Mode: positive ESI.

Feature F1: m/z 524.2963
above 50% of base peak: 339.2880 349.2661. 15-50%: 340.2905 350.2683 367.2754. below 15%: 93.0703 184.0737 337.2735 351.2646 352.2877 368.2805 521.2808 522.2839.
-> Probably LPS 18:1, C24H46NO9P, as [M+H]+. Elutes at 392 s.
Peaks: m/z 368.2805 C21H38NO4+ (loss of C3H9O5P); m/z 351.2646 C18H40O4P+ (loss of C6H7NO5); m/z 339.2880 C21H39O3+ (loss of C3H8NO6P); m/z 337.2735 C21H37O3+ (loss of C3H10NO6P); m/z 184.0737 C5H15NO4P+; m/z 93.0703 C7H9+

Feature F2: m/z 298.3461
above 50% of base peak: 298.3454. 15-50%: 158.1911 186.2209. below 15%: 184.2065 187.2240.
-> Ion formula C20H44N+; adduct and structure open. A better scan would help confirm this. Elutes at 403 s.

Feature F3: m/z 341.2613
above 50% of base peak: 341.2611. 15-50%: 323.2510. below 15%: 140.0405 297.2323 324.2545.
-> Ion formula probably C19H37N2OS+. Elutes at 410 s.
Peaks: m/z 341.2611 C19H37N2OS+ precursor; m/z 323.2510 C19H35N2S+ (loss of H2O); m/z 140.0405 C6H8N2S+•

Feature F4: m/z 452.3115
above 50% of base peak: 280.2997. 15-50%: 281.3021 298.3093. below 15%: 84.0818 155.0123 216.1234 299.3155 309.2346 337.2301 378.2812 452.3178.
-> A weak lead: LPE O-17:1, C22H46NO6P, [M+H]+. Elutes at 417 s.
Peaks: m/z 298.3093 C19H40NO+ (loss of C3H7O5P); m/z 280.2997 C19H38N+ (loss of C3H9O6P)

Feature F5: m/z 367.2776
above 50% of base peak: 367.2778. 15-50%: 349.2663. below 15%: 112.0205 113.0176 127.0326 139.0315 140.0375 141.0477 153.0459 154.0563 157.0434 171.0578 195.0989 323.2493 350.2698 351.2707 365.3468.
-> Precursor loses H2O to 349.2663. Ranked ion formulas (unconfirmed): C21H39N2OS+ (score 0.21, explains 64%). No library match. Elutes at 417 s.

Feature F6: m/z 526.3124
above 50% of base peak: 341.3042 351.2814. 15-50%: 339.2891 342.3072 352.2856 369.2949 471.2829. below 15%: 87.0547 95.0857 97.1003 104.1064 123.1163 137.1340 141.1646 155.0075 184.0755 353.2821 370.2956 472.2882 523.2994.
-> Probably LPS 18:0, C24H48NO9P, as [M+H]+. Elutes at 418 s.
Peaks: m/z 353.2821 C18H42O4P+ (loss of C6H7NO5); m/z 341.3042 C21H41O3+ (loss of C3H8NO6P); m/z 339.2891 C21H39O3+ (loss of C3H10NO6P); m/z 184.0755 C12H10NO+; m/z 123.1163 C9H15+; m/z 104.1064 C5H14NO+; m/z 97.1003 C7H13+; m/z 95.0857 C7H11+

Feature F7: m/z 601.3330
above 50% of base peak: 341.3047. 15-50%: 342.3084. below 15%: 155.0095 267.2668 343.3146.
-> Probably LPI 18:0, C27H53O12P, as [M+H]+. Elutes at 423 s.
Peaks: m/z 341.3047 C21H41O3+; m/z 267.2668 C18H35O+; m/z 155.0095 C3H8O5P+

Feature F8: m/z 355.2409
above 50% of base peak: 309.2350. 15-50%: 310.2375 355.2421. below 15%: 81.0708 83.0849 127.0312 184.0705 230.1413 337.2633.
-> Precursor loses CH2O2 to 309.2350. Fragments with one fitting formula: 83.0849 C6H11+. Ranked ion formulas (unconfirmed): C19H35N2O2S+ (score 0.25, explains 43%). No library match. Elutes at 429 s.

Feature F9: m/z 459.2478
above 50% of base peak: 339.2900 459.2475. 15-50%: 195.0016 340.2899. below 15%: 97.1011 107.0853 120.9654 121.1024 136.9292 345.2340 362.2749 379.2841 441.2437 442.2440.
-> Ion formula C21H41NaO7P+; adduct and structure open. Elutes at 432 s.

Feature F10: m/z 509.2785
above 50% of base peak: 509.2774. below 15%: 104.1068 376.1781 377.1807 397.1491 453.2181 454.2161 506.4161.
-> Ion formula probably C29H43NaO4P+. Another ion of the same compound would help confirm this. Elutes at 460 s.

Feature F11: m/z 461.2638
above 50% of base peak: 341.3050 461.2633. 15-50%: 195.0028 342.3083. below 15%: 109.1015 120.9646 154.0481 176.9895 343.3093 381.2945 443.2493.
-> Ion formula C21H43NaO7P+; adduct and structure open. Elutes at 466 s.

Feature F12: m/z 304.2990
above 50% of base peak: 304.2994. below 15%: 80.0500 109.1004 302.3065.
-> Likely Cetylpyridinium, CCCCCCCCCCCCCCCC[n+]1ccccc1 or a close isomer (C21H38N, [M]+). Elutes at 498 s.
Peaks: m/z 304.2994 C21H38N+ precursor; m/z 109.1004 C8H13+ (loss of C13H25N); m/z 80.0500 C5H6N+
Chance of each structure for C21H38N [M]+: Cetylpyridinium, CCCCCCCCCCCCCCCC[n+]1ccccc1: 44%; 1-[(4S)-4-methylpentadecyl]pyridin-1-ium, CCCCCCCCCCCC(C)CCC[n+]1ccccc1: 4%; something else: 52%

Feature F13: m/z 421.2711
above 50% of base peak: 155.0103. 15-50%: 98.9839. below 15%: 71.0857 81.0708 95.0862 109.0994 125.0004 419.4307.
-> Likely formula C21H41O6P ([M+H]+, ion C21H42O6P+). Elutes at 504 s.
Peaks: m/z 155.0103 C3H8O5P+; m/z 125.0004 C2H6O4P+; m/z 98.9839 H4O4P+; m/z 95.0862 C7H11+; m/z 71.0857 C5H11+

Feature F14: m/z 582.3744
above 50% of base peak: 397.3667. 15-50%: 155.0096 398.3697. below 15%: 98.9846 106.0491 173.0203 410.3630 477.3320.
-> A weak lead: LPS 22:0, C28H56NO9P, [M+H]+. Elutes at 511 s.
Peaks: m/z 477.3320 C25H50O6P+ (loss of C3H7NO3); m/z 410.3630 C25H48NO3+ (loss of C3H9O6P); m/z 397.3667 C25H49O3+ (loss of C3H8NO6P); m/z 173.0203 C3H10O6P+; m/z 155.0096 C3H8O5P+; m/z 106.0491 C3H8NO3+; m/z 98.9846 H4O4P+

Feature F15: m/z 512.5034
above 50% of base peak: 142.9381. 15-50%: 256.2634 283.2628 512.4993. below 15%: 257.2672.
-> Ion formula C32H66NO3+; adduct and structure open. A better scan would help confirm this. Much of the strong signal is not assigned to this ion. Elutes at 536 s.

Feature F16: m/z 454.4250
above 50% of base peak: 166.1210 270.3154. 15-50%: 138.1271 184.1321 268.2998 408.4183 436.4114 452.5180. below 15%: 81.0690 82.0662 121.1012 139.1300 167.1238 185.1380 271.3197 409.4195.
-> Tentatively 10-(octadecylamino)-10-oxodecanoic acid, CCCCCCCCCCCCCCCCCCNC(=O)CCCCCCCCC(=O)O or a related isomer (C28H55NO3, [M+H]+). Class: Fatty Acyls. Elutes at 552 s.
Peaks: m/z 436.4114 C28H54NO2+ (loss of H2O); m/z 408.4183 C27H54NO+ (loss of CH2O2); m/z 270.3154 C18H40N+ (loss of C10H16O3); m/z 268.2998 C18H38N+ (loss of C10H18O3); m/z 184.1321 C10H18NO2+; m/z 138.1271 C9H16N+; m/z 121.1012 C9H13+; m/z 81.0690 C6H9+
Chance of each structure for C28H55NO3 [M+H]+: 10-(octadecylamino)-10-oxodecanoic acid, CCCCCCCCCCCCCCCCCCNC(=O)CCCCCCCCC(=O)O: 67%; something else: 33%

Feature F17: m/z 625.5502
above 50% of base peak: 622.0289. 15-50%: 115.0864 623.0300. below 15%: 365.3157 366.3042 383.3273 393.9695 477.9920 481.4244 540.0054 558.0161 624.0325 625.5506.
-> Ion formula C37H73N2O5+; adduct and structure open. Much of the strong signal is not assigned to this ion. Elutes at 552 s.

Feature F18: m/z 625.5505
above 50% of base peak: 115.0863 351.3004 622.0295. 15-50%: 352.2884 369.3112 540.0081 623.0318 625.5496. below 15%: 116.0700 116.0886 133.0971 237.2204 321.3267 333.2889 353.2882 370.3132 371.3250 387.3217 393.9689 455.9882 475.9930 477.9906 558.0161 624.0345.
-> Ion formula C37H73N2O5+; adduct and structure open. Elutes at 558 s.
Peaks: m/z 625.5496 C37H73N2O5+ precursor; m/z 387.3217 C21H43N2O4+; m/z 371.3250 C21H43N2O3+; m/z 369.3112 C21H41N2O3+; m/z 351.3004 C21H39N2O2+; m/z 333.2889 C21H37N2O+; m/z 321.3267 C21H41N2+; m/z 237.2204 C16H29O+; m/z 133.0971 C5H13N2O2+; m/z 116.0700 C5H10NO2+; m/z 115.0863 C5H11N2O+

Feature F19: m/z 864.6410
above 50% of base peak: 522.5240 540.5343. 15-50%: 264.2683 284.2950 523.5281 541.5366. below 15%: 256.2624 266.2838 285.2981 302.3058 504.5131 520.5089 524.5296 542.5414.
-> A weak lead: Hex2Cer 34:0;O2, C46H89NO13, [M+H]+. Elutes at 579 s.
Peaks: m/z 540.5343 C34H70NO3+; m/z 522.5240 C34H68NO2+; m/z 520.5089 C34H66NO2+; m/z 504.5131 C34H66NO+; m/z 302.3058 C18H40NO2+; m/z 284.2950 C18H38NO+; m/z 266.2838 C18H36N+; m/z 264.2683 C18H34N+; m/z 256.2624 C16H34NO+

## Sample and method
Organism: Homo sapiens
MS platform: maXis
Preparation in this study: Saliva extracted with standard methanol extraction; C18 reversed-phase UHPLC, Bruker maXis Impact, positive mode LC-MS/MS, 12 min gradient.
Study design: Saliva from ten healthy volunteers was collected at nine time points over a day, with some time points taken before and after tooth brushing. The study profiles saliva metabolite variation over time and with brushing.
Sample: extract: methanol; time: time point 9; material: saliva
Project: SEED - Saliva Metabolomics
